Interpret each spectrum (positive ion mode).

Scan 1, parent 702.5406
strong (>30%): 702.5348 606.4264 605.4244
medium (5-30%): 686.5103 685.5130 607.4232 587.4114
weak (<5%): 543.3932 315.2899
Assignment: Ion formula probably C35H76NO12+. A better scan would help confirm this. Retention 397 s.

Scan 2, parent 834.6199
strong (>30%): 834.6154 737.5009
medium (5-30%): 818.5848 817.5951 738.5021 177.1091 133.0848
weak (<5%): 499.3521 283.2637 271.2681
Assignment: Ion formula probably C41H88NO15+. A better scan would help confirm this. Retention 400 s.

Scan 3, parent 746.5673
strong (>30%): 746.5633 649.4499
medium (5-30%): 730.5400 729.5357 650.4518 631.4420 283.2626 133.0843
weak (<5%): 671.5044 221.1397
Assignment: Ion formula probably C37H80NO13+. A better scan would help confirm this. Retention 399 s.
Ranked candidates for C37H76O13 [M+NH4]+: CCCCCCCCCCCCCOCCOCCOCCOCCOCCOCCOCCOCCOCCOCCOCCOCCO, p=0.21; none of these, p=0.79
Annotated peaks: 133.0843 C6H13O3+; 283.2626 C18H35O2+; 729.5357 C37H77O13+; 746.5633 C37H80NO13+ precursor

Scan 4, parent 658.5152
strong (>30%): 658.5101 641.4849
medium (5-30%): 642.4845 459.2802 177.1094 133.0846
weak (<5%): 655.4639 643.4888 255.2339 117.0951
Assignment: Ion formula probably C33H72NO11+. A better scan would help confirm this. Retention 398 s.
Ranked candidates for C33H68O11 [M+NH4]+: C13-Alcohol-10-ethoxylate, CCCCCCCCCCCCCOCCOCCOCCOCCOCCOCCOCCOCCOCCOCCO, p=0.22; CC(C)CCCCCCCCCCOCCOCCOCCOCCOCCOCCOCCOCCOCCOCCO, p=0.06; none of these, p=0.72
Annotated peaks: 133.0846 C6H13O3+; 177.1094 C8H17O4+; 459.2802 C20H43O11+; 641.4849 C33H69O11+; 658.5101 C33H72NO11+ precursor

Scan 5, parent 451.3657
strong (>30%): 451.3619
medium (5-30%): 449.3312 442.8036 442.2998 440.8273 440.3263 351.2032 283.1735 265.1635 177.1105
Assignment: The ion is C24H51O7+. A better scan would help confirm this. Retention 399 s.

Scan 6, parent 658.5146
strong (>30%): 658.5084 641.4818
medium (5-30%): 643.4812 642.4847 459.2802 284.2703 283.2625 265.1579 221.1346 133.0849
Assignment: Ion formula probably C33H72NO11+. A better scan would help confirm this. Retention 401 s.
Ranked candidates for C33H68O11 [M+NH4]+: C13-Alcohol-10-ethoxylate, CCCCCCCCCCCCCOCCOCCOCCOCCOCCOCCOCCOCCOCCOCCO, p=0.26; CC(C)CCCCCCCCCCOCCOCCOCCOCCOCCOCCOCCOCCOCCOCCO, p=0.07; none of these, p=0.67
Annotated peaks: 133.0849 C6H13O3+; 221.1346 C10H21O5+; 265.1579 C19H21O+; 283.2625 C18H35O2+; 459.2802 C20H43O11+; 641.4818 C33H69O11+; 658.5084 C33H72NO11+ precursor

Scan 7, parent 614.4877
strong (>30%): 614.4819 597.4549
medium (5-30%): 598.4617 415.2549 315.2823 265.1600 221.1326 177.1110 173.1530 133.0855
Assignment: C31H68NO10+; most likely C31H64O10 as [M+NH4]+. No structure assigned. A better scan would help confirm this. Retention 400 s.
Ranked candidates for C31H64O10 [M+NH4]+: CCCCCCCCCCCCCOCCOCCOCCOCCOCCOCCOCCOCCOCCO, p=0.30; CC(C)CCCCCCCCCCOCCOCCOCCOCCOCCOCCOCCOCCOCCO, p=0.05; CCCCCCCCCCC(C)COCCOCCOCCOCCOCCOCCOCCOCCOCCO, p=0.03; none of these, p=0.62
Annotated peaks: 133.0855 C6H13O3+; 173.1530 C10H21O2+; 177.1110 C8H17O4+; 221.1326 C17H17+; 415.2549 C18H39O10+; 597.4549 C31H65O10+; 614.4819 C31H68NO10+ precursor

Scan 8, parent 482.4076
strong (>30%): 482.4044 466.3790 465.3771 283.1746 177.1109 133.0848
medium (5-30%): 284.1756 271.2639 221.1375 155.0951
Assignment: C25H56NO7+; most likely C25H52O7 as [M+NH4]+. No structure assigned. Likely class: Organooxygen compounds. A better scan would help confirm this. Retention 401 s.
Ranked candidates for C25H52O7 [M+NH4]+: CCCCCCCCCCCCCOCCOCCOCCOCCOCCOCCO, p=0.27; CC(C)CCCCCCCCCCOCCOCCOCCOCCOCCOCCO, p=0.12; none of these, p=0.61
Annotated peaks: 283.1746 C12H27O7+; 465.3771 C25H53O7+; 482.4044 C25H56NO7+ precursor

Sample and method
Sample origin: Homo sapiens
Mass spectrometer: maXis
This injection: material: skin swab
Study: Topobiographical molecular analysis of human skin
